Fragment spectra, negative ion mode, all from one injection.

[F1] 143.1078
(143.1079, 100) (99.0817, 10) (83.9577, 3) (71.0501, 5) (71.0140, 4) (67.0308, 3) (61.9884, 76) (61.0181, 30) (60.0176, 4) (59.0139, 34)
Composition C8H15O2-; not identified further. The spectrum may be mixed. Retention 178 s. CE 33.

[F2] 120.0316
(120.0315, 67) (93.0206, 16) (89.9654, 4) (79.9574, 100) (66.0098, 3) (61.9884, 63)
Ion formula probably C4H2N5-. The spectrum may be mixed. Retention 179 s. CE 33.

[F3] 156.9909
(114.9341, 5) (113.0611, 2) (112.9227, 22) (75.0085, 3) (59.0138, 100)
Precursor loses H3PO4 to 59.0138. Small ions: 59.0138 C2H3O2-. No formula scored well. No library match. The spectrum may be mixed. Retention 179 s. CE 33.

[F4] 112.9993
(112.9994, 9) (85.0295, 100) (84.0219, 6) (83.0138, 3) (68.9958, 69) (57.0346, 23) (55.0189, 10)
Ion formula probably C3HN2O3-. Some main peaks are unassigned, so the spectrum may be mixed. The spectrum may be mixed. Retention 180 s. CE 33.

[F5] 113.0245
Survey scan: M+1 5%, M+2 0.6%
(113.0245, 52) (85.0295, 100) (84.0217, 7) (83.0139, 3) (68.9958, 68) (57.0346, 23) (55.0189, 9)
Precursor loses CO to 85.0295. Peaks explained: 85.0295 C4H5O2-, 57.0346 C3H5O-, 55.0189 C3H3O-. Likely formula C5H6O3 ([M-H]-, ion C5H5O3-). Retention 180 s. CE 33.
Structure candidates for C5H6O3 [M-H]-, most likely first: CC1=C(O)C(=O)CO1 25%; 2-oxopent-4-enoate, C=CCC(=O)C(=O)O 5%; 3-hydroxy-4-methyl-2H-furan-5-one, CC1=C(O)COC1=O 4%; 5-hydroxy-2-oxopent-3-enal, O=CC(=O)C=CCO 4%; 1,5-dihydroxypenta-1,4-dien-3-one, O=C(C=CO)C=CO 4%; none of these 58%

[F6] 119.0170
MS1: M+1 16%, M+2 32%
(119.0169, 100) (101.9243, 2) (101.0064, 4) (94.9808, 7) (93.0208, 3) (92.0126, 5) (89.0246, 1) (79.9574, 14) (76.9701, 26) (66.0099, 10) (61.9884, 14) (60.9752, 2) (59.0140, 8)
Precursor loses H2O to 101.0064, C3H6 to 76.9701. Small ions: 59.0140 C2H3O2-. No formula scored well. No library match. Retention 181 s. CE 33.

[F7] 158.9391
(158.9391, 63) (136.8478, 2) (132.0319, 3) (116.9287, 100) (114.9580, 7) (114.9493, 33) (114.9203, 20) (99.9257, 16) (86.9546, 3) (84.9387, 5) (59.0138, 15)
Likely inorganic or metal-containing ion. Retention 182 s. CE 33.

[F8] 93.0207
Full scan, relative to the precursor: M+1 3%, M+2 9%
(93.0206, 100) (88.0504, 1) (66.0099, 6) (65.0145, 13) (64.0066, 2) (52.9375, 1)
Precursor loses HCN to 66.0099. Likely formula C3H2N4 ([M-H]-, ion C3HN4-). Retention 183 s. CE 33.

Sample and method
Instrument: Thermo Orbitrap Exploris 120
Study design: Tests whether loss of TIGAR in intestinal epithelium changes glycolysis and pentose phosphate pathway metabolites in mouse colon. Colon tissue from floxed control and epithelium-specific TIGAR knockout mice was compared with and without DSS-induced colitis, 3 mice per group.
This injection: run type: pooled QC; material: Colon; chromatography: HILIC; ACQUITY UPLC BEH Amide (150 x 2.1 mm, 1.7 μm)
Project: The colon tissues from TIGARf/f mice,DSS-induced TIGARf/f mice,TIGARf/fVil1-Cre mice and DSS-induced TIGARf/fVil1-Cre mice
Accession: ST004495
